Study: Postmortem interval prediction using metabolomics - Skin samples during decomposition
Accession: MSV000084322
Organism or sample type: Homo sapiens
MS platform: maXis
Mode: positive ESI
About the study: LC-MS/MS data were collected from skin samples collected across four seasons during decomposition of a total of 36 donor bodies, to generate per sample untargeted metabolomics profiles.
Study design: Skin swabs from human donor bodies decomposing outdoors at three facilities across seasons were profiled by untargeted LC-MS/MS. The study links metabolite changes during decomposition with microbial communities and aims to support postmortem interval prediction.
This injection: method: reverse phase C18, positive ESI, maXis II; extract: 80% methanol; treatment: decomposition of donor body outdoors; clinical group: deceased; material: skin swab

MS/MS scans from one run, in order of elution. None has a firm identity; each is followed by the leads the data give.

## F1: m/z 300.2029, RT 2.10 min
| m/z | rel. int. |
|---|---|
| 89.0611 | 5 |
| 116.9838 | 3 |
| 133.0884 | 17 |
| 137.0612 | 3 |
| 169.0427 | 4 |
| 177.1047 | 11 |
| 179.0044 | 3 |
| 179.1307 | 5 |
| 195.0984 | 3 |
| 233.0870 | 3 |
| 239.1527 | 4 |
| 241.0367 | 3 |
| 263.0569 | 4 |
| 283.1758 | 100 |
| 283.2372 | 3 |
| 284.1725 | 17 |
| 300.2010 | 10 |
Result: Precursor loses NH3 to 283.1758. Fragments with one fitting formula: 89.0611 C4H9O2+.

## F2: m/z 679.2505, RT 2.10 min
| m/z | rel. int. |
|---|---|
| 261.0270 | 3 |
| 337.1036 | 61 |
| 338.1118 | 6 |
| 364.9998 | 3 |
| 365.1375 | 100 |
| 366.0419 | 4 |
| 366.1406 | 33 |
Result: Tentative composition C35H35N8O5S+. This scan alone may not settle the call. (p = 0.55).
Ranked candidates for C35H34N8O5S [M+H]+: [C-]#[N+]C(=Cc1cc2c(s1)-c1ccc(N(C)CCOC(=O)NCc3ccc(COc4nc(N)nc5nc[nH]c45)cc3)cc1C2(C)C)C(=O)OC, p=0.17 | COC(=O)C(C#N)=Cc1cc2c(s1)-c1ccc(N(C)CCOC(=O)NCc3ccc(COc4nc(N)nc5nc[nH]c45)cc3)cc1C2(C)C, p=0.05 | not listed, p=0.78

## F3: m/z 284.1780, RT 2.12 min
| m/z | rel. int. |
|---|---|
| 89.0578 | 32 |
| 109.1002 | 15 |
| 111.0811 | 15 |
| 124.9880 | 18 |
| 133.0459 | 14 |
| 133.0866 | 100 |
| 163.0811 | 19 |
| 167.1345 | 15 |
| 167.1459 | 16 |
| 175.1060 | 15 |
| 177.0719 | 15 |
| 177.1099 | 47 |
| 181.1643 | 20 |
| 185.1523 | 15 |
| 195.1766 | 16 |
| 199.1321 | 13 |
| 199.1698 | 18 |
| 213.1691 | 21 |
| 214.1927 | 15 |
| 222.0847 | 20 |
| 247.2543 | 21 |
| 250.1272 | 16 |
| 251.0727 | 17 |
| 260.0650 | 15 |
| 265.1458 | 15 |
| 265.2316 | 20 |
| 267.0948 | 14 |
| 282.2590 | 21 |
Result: Tentative composition C12H27O7+. The selected precursor is its M+1 isotope peak.

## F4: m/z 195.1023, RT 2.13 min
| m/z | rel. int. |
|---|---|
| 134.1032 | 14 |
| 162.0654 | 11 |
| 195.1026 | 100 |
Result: Tentative composition C11H15O3+. This scan alone may not settle the call.

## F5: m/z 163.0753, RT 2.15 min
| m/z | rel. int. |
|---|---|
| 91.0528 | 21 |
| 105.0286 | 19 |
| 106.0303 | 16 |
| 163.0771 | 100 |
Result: Ion C10H11O2+, likely [M+H]+ of C10H10O2; structure open.

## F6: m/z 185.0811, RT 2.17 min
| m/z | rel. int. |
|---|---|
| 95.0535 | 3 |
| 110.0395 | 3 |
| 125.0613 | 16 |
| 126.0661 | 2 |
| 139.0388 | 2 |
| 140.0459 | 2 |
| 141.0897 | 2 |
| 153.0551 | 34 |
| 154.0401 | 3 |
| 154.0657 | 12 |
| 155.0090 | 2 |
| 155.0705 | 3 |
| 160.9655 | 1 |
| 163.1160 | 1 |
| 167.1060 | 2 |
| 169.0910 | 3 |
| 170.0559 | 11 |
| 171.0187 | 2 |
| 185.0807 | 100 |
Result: Tentatively 3,4,5-Trimethoxyphenol, COc1cc(O)cc(OC)c1OC (C9H12O4, [M+H]+). Class: Phenols. (p = 0.51).
Assigned peaks: m/z 125.0613 C7H9O2+ loss of C2H4O2 | m/z 139.0388 C7H7O3+ loss of C2H6O | m/z 141.0897 C8H13O2+ loss of CO2 | m/z 153.0551 C8H9O3+ loss of CH4O | m/z 185.0807 precursor
Ranked candidates for C9H12O4 [M+H]+: 3,4,5-Trimethoxyphenol, COc1cc(O)cc(OC)c1OC, p=0.51 | 2,3,5-trimethoxyphenol, COc1cc(O)c(OC)c(OC)c1, p=0.06 | 2,4,5-trimethoxyphenol, COc1cc(OC)c(OC)cc1O, p=0.06 | 2,4,6-Trimethoxyphenol, COc1cc(OC)c(O)c(OC)c1, p=0.05 | not listed, p=0.32

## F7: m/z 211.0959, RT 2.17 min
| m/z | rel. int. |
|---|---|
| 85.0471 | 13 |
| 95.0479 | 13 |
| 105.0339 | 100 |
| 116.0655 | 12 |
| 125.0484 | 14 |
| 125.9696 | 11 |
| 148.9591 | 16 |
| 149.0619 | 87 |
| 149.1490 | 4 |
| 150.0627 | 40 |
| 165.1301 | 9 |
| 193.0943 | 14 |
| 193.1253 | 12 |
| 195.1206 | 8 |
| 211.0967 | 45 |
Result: Ion formula C11H15O4+; adduct and structure open. This scan alone may not settle the call.

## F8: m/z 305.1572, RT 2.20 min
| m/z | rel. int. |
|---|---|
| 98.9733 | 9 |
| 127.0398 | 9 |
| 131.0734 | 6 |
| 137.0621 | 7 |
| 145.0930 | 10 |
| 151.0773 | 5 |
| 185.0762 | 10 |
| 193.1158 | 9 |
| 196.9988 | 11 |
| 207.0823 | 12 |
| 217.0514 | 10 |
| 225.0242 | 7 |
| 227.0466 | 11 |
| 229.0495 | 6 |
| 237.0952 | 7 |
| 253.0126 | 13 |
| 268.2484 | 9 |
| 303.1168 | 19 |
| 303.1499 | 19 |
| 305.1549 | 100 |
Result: Tentative composition C12H26NaO7+. This ion alone may not settle the call.

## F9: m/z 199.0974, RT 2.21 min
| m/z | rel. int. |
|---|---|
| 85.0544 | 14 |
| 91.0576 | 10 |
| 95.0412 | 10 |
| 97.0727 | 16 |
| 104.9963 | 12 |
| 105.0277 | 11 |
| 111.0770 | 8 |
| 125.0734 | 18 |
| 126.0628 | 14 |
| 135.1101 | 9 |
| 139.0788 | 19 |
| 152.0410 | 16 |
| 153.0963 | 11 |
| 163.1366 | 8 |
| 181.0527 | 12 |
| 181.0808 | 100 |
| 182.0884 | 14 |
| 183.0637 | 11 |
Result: Ion formula C10H15O4+; adduct and structure open. This scan alone may not settle the call. Much of the strong signal is not assigned to this ion.

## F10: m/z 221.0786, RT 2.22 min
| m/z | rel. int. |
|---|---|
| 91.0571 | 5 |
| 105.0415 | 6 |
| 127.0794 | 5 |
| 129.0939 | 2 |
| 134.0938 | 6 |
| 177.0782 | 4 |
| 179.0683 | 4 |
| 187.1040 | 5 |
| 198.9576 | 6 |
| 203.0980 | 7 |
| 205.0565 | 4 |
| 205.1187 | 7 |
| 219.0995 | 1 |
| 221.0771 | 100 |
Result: Tentative composition C10H14NaO4+. This ion alone may not settle the call.

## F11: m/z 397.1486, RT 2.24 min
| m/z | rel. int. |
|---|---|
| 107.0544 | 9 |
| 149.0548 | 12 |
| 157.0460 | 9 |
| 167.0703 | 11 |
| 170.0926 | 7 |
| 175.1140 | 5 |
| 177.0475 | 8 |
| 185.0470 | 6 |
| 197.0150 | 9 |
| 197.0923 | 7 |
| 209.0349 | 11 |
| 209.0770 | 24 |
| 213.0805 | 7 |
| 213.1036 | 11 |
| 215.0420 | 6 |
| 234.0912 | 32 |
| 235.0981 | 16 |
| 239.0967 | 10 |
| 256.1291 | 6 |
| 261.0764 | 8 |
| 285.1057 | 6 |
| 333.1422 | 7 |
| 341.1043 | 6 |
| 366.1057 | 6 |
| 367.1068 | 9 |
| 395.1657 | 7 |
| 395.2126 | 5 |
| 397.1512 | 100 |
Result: Precursor loses CH5N to 366.1057, C2H8NO4P to 256.1291, C6H10O5 to 235.0981.

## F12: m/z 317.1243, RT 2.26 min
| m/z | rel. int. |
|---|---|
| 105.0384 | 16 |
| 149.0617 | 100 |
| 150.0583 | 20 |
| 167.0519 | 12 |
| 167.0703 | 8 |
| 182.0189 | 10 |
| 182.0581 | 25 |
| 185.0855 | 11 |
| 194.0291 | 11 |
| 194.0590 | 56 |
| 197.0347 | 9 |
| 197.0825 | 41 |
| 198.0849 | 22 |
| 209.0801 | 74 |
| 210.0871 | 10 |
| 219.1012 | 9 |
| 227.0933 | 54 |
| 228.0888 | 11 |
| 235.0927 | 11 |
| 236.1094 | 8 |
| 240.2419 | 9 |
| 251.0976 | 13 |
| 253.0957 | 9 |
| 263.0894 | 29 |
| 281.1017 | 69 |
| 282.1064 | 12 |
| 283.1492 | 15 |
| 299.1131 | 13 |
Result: Ion formula C14H21O8+; adduct and structure open. May be an in-source fragment. (p = 0.98).
Assigned peaks: m/z 167.0703 C9H11O3+ loss of C5H10O5 | m/z 197.0825 C10H13O4+ loss of C4H8O4 | m/z 209.0801 C11H13O4+ loss of C3H8O4 | m/z 219.1012 C13H15O3+ loss of CH6O5 | m/z 227.0933 C11H15O5+ loss of C3H6O3 | m/z 263.0894 C14H15O5+ loss of 3 H2O | m/z 281.1017 C14H17O6+ loss of 2 H2O | m/z 299.1131 C14H19O7+ loss of H2O

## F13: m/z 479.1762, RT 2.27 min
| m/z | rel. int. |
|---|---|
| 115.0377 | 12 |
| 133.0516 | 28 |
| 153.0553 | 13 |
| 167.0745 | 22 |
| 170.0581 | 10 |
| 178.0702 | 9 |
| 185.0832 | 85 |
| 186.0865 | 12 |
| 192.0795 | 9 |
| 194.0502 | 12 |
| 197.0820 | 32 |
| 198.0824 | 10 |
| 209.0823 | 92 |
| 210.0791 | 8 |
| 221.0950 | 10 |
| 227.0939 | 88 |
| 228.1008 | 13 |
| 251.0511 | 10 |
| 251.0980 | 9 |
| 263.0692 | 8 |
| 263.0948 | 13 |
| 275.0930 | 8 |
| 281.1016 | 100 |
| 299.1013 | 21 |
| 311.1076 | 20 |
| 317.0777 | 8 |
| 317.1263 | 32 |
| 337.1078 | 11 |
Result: Likely Kelampayoside A, COc1cc(OC2OC(COC3OCC(O)(CO)C3O)C(O)C(O)C2O)cc(OC)c1OC or a close isomer (C20H30O13, [M+H]+). Class: Organooxygen compounds. (p = 0.85).
Assigned peaks: m/z 115.0377 C5H7O3+ | m/z 153.0553 C8H9O3+ | m/z 197.0820 C10H13O4+ | m/z 209.0823 C11H13O4+ | m/z 221.0950 C16H13O+ | m/z 227.0939 C11H15O5+ | m/z 263.0692 C17H11O3+ | m/z 281.1016 C14H17O6+ loss of C6H14O7 | m/z 317.1263 C14H21O8+ loss of C6H10O5
Ranked candidates for C20H30O13 [M+H]+: Kelampayoside A, COc1cc(OC2OC(COC3OCC(O)(CO)C3O)C(O)C(O)C2O)cc(OC)c1OC, p=0.23 | COc1cc(OC2OC(COC3OCC(O)C(O)C3O)C(O)C(O)C2O)cc(OC)c1OC, p=0.03 | not listed, p=0.74

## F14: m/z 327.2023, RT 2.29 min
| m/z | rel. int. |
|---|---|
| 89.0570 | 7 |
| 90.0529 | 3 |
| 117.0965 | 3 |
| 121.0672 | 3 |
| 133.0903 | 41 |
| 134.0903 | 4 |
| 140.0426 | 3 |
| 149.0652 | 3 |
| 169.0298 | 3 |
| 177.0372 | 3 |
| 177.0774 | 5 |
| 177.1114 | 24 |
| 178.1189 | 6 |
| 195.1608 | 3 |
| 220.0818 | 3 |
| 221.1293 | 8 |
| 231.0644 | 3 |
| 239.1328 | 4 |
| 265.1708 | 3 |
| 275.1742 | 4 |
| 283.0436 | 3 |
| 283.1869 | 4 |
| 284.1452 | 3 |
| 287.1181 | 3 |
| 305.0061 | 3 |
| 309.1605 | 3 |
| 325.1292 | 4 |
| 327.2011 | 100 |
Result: Tentative composition C14H31O8+.

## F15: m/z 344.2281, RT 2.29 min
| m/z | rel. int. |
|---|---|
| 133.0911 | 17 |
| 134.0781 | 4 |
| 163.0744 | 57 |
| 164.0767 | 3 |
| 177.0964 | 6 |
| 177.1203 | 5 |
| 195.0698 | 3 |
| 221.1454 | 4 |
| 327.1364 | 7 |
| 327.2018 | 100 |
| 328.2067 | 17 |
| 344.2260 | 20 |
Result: [M+NH4]+ of C14H30O8: heptaethylene glycol, OCCOCCOCCOCCOCCOCCOCCO. Class: Organooxygen compounds. This scan alone may not settle the call. (p = 0.90).
Assigned peaks: m/z 163.0744 C10H11O2+ loss of C4H23NO6 | m/z 327.2018 C14H31O8+ loss of NH3 | m/z 344.2260 precursor
Ranked candidates for C14H30O8 [M+NH4]+: heptaethylene glycol, OCCOCCOCCOCCOCCOCCOCCO, p=0.90 | not listed, p=0.10
